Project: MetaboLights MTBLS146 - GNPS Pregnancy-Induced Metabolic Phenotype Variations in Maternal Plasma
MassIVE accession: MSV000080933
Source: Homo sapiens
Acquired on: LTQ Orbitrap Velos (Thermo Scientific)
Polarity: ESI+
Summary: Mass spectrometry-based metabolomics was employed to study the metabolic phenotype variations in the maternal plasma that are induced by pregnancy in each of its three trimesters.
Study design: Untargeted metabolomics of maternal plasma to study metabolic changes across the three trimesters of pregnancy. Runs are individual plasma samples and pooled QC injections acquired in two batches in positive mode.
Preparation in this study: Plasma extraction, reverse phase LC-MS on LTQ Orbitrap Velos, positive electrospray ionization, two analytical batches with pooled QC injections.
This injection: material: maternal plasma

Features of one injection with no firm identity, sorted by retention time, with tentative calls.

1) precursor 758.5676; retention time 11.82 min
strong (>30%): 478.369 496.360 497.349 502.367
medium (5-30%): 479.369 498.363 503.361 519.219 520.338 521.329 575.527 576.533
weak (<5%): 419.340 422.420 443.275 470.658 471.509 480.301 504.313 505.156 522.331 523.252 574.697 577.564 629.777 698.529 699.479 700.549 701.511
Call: Tentative composition C42H81NO8P+. A better scan would help confirm this.

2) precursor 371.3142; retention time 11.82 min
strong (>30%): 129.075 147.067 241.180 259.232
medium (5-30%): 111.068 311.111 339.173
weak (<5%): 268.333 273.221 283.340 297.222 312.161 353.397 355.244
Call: Tentative composition C22H43O4+. A better scan would help confirm this. Much of the strong signal is not assigned to this ion.

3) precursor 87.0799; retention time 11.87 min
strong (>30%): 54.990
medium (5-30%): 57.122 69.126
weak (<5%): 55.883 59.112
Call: Tentative composition C5H11O+. A better scan would help confirm this. Much of the strong signal is not assigned to this ion.

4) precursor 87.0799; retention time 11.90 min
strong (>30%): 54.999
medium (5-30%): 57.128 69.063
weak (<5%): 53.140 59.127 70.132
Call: The ion is C5H11O+. A better scan would help confirm this. Much of the strong signal is not assigned to this ion.

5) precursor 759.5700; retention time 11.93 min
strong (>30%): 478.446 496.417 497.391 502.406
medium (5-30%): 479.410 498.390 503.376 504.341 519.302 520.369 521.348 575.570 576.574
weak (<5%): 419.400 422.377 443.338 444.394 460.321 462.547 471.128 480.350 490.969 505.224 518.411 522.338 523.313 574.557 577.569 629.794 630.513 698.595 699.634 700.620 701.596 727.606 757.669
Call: Tentative composition C42H81NO8P+. The selected precursor is its M+1 isotope peak.

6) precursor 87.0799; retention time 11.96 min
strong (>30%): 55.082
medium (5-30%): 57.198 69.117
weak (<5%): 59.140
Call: The ion is C5H11O+. A better scan would help confirm this. Much of the strong signal is not assigned to this ion.

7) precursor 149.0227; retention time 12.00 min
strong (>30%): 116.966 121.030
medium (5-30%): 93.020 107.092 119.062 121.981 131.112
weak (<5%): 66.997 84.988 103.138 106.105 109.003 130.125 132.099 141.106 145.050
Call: Tentative composition C8H5O3+. May be an in-source fragment. Much of the strong signal is not assigned to this ion.

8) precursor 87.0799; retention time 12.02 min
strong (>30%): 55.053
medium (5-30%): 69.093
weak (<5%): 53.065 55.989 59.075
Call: Tentative composition C5H11O+. A better scan would help confirm this.
Fragment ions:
  55.053: C4H7+ loss of CH4O
Chance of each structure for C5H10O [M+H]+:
  Isovaleraldehyde, CC(C)CC=O, p=20%
  2-methylbutanal, CCC(C)C=O, p=6%
  2-Pentanone, CCCC(C)=O, p=5%
  3-Pentanone, CCC(=O)CC, p=3%
  something else, p=66%

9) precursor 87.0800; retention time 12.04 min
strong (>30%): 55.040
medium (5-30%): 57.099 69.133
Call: The ion is C5H11O+. A better scan would help confirm this. Much of the strong signal is not assigned to this ion.

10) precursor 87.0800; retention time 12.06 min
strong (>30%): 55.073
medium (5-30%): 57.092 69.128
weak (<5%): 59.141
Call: Tentative composition C5H11O+. A better scan would help confirm this. Much of the strong signal is not assigned to this ion.

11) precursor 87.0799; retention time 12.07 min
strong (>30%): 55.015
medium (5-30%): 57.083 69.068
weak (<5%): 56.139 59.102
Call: Tentative composition C5H11O+. A better scan would help confirm this. Much of the strong signal is not assigned to this ion.

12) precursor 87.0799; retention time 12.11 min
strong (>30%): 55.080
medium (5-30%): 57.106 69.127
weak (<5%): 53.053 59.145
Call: Tentative composition C5H11O+. A better scan would help confirm this. Much of the strong signal is not assigned to this ion.

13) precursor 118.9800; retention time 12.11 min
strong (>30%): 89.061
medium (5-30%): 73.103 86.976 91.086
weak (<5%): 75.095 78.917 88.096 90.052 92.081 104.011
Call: Reads as inorganic or metal-containing ion. A better scan would help confirm this.

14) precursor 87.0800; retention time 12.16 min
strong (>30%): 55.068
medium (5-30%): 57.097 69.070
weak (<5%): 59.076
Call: The ion is C5H11O+. A better scan would help confirm this. Much of the strong signal is not assigned to this ion.

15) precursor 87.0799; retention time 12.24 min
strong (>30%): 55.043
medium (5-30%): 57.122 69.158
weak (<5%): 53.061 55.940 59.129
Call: Tentative composition C5H11O+. A better scan would help confirm this. Much of the strong signal is not assigned to this ion.

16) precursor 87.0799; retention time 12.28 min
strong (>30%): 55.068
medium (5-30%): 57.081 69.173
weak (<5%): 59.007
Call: Tentative composition C5H11O+. A better scan would help confirm this. Much of the strong signal is not assigned to this ion.
